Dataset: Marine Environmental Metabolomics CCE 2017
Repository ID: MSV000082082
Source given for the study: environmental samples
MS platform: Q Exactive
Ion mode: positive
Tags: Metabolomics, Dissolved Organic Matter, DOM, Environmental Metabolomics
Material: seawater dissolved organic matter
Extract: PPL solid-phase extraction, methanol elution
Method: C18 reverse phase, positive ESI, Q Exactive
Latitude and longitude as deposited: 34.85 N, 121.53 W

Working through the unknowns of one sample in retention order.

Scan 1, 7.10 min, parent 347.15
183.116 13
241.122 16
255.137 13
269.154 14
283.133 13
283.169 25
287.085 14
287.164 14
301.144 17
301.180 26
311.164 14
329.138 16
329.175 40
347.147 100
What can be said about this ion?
No annotation.

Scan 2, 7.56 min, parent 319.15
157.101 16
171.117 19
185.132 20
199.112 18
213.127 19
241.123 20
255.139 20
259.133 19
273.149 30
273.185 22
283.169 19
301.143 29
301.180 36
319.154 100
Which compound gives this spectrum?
Unassigned.

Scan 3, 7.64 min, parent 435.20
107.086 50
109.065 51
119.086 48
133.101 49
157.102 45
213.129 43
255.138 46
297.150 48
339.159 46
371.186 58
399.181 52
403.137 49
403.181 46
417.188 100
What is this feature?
Fragments with one fitting formula: 133.101 C10H13+, 119.086 C9H11+, 109.065 C7H9O+, 107.086 C8H11+.

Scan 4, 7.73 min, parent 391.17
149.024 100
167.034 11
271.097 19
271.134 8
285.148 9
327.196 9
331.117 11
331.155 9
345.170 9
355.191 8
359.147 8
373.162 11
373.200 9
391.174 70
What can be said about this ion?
Unassigned.

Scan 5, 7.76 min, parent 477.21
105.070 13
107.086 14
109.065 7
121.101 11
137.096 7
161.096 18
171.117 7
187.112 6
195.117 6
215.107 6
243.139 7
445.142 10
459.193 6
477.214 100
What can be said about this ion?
Fragments with one fitting formula: 171.117 C13H15+, 137.096 C9H13O+, 121.101 C9H13+, 109.065 C7H9O+, 107.086 C8H11+, 105.070 C8H9+.

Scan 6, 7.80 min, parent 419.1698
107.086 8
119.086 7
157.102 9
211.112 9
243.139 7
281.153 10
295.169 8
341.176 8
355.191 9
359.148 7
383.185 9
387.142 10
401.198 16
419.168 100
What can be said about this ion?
Fragments with one fitting formula: 119.086 C9H11+, 107.086 C8H11+.

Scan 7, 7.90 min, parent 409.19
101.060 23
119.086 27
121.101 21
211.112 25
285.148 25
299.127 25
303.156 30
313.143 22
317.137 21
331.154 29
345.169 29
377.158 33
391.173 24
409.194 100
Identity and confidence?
Probably not a sample metabolite as such: calcium adduct ion, CaC17H36NO5Cl+.

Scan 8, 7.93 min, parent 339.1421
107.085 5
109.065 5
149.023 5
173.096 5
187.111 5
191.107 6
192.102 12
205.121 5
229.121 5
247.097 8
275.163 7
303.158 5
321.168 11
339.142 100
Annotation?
Probably not a sample metabolite as such: calcium adduct ion, CaC15H27N2O2S+.

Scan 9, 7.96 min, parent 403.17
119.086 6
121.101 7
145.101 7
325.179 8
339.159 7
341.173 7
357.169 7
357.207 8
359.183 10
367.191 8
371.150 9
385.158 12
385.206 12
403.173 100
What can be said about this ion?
Fragments with one fitting formula: 121.101 C9H13+, 119.086 C9H11+.

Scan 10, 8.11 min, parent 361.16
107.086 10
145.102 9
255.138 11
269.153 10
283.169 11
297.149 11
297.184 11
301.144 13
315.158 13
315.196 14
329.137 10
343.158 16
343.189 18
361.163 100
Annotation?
Probably not a sample metabolite as such: calcium adduct ion, CaC15H31NO4S+.

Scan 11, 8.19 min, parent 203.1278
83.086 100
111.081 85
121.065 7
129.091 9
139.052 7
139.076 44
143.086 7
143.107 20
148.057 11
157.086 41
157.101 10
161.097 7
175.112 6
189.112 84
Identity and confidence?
Fragments with one fitting formula: 143.107 C8H15O2+, 129.091 C7H13O2+, 111.081 C7H11O+, 83.086 C6H11+.

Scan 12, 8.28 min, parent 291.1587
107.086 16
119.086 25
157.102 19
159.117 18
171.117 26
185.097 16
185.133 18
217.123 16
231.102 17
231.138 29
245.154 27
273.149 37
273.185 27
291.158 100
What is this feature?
Fragments with one fitting formula: 171.117 C13H15+, 159.117 C12H15+, 119.086 C9H11+, 107.086 C8H11+.

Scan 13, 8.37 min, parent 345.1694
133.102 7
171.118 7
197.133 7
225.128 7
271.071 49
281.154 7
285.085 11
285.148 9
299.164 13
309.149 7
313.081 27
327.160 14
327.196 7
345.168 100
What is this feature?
Fragments with one fitting formula: 133.102 C10H13+.

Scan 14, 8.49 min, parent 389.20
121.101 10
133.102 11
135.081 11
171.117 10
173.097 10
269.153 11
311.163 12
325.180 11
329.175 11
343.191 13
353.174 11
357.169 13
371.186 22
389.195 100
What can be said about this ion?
Fragments with one fitting formula: 171.117 C13H15+, 135.081 C9H11O+, 133.102 C10H13+, 121.101 C9H13+.

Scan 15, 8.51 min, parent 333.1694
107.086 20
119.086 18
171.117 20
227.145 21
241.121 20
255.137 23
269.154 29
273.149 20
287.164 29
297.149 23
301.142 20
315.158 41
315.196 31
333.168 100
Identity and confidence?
Fragments with one fitting formula: 171.117 C13H15+, 119.086 C9H11+, 107.086 C8H11+.

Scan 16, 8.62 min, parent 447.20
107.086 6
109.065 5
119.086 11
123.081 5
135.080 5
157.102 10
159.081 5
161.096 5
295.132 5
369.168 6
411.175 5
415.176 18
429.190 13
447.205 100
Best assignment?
Fragments with one fitting formula: 123.081 C8H11O+, 119.086 C9H11+, 109.065 C7H9O+, 107.086 C8H11+.

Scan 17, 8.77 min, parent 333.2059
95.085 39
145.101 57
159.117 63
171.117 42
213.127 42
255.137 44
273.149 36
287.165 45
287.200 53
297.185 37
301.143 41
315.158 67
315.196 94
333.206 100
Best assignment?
Fragments with one fitting formula: 171.117 C13H15+, 159.117 C12H15+, 95.085 C7H11+.

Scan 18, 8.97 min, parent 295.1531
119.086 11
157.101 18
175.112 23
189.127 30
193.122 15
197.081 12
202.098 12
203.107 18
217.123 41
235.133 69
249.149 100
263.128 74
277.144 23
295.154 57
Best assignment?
Fragments with one fitting formula: 119.086 C9H11+.

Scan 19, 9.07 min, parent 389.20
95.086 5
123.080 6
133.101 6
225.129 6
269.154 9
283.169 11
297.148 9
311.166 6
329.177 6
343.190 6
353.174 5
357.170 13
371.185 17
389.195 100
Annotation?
Fragments with one fitting formula: 133.101 C10H13+, 123.080 C8H11O+, 95.086 C7H11+.

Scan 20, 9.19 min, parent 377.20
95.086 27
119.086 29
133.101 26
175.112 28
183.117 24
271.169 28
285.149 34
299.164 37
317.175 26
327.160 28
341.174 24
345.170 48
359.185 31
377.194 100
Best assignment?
Fragments with one fitting formula: 133.101 C10H13+, 119.086 C9H11+, 95.086 C7H11+.

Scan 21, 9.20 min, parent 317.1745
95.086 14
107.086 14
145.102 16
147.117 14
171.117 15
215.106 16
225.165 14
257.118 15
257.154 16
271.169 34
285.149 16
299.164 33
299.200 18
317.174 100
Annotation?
Fragments with one fitting formula: 171.117 C13H15+, 147.117 C11H15+, 107.086 C8H11+, 95.086 C7H11+.

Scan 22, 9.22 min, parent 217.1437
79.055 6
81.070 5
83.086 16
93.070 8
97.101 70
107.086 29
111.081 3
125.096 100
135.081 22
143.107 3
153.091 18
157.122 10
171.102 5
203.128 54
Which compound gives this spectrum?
Fragments with one fitting formula: 171.102 C9H15O3+, 157.122 C9H17O2+, 125.096 C8H13O+, 97.101 C7H13+, 83.086 C6H11+, 81.070 C6H9+. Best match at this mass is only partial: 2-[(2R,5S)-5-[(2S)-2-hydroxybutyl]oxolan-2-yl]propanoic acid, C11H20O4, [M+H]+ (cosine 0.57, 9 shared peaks).

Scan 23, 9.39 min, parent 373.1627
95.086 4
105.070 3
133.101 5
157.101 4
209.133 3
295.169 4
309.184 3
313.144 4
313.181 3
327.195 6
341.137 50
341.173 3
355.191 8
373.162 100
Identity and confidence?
Fragments with one fitting formula: 133.101 C10H13+, 105.070 C8H9+, 95.086 C7H11+.

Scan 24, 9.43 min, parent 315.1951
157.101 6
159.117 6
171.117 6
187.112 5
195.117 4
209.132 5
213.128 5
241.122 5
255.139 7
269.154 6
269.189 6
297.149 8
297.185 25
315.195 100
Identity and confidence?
Fragments with one fitting formula: 171.117 C13H15+, 159.117 C12H15+.

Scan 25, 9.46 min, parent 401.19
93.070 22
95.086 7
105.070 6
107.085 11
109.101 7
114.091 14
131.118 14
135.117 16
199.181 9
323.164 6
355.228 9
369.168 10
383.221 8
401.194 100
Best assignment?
Fragments with one fitting formula: 135.117 C10H15+, 131.118 C6H15N2O+, 114.091 C6H12NO+, 109.101 C8H13+, 107.085 C8H11+, 105.070 C8H9+, 95.086 C7H11+, 93.070 C7H9+.

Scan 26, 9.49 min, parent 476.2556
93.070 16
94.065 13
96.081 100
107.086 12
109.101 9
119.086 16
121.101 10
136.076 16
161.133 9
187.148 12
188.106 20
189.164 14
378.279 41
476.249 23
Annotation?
Fragments with one fitting formula: 161.133 C12H17+, 136.076 C8H10NO+, 121.101 C9H13+, 119.086 C9H11+, 109.101 C8H13+, 107.086 C8H11+, 96.081 C6H10N+, 94.065 C6H8N+, 93.070 C7H9+. Possible markers: 136.076 (tyrosine immonium).

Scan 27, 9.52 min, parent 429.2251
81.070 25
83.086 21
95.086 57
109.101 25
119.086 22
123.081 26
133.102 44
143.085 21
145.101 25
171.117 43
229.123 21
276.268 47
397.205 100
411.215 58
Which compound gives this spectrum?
Fragments with one fitting formula: 171.117 C13H15+, 143.085 C11H11+, 133.102 C10H13+, 123.081 C8H11O+, 119.086 C9H11+, 109.101 C8H13+, 95.086 C7H11+, 83.086 C6H11+, 81.070 C6H9+.

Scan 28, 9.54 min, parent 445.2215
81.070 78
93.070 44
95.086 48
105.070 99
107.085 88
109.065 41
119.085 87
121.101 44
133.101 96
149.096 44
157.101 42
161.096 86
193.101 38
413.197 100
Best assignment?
Fragments with one fitting formula: 149.096 C10H13O+, 133.101 C10H13+, 121.101 C9H13+, 119.085 C9H11+, 109.065 C7H9O+, 107.085 C8H11+, 105.070 C8H9+, 95.086 C7H11+, 93.070 C7H9+, 81.070 C6H9+.

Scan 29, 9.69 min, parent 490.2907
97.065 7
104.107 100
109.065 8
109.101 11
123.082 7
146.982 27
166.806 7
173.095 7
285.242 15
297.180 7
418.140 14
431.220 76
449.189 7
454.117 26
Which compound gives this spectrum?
Fragments with one fitting formula: 109.101 C8H13+, 109.065 C7H9O+, 104.107 C5H14NO+, 97.065 C6H9O+. Possible markers: 104.107 (choline).
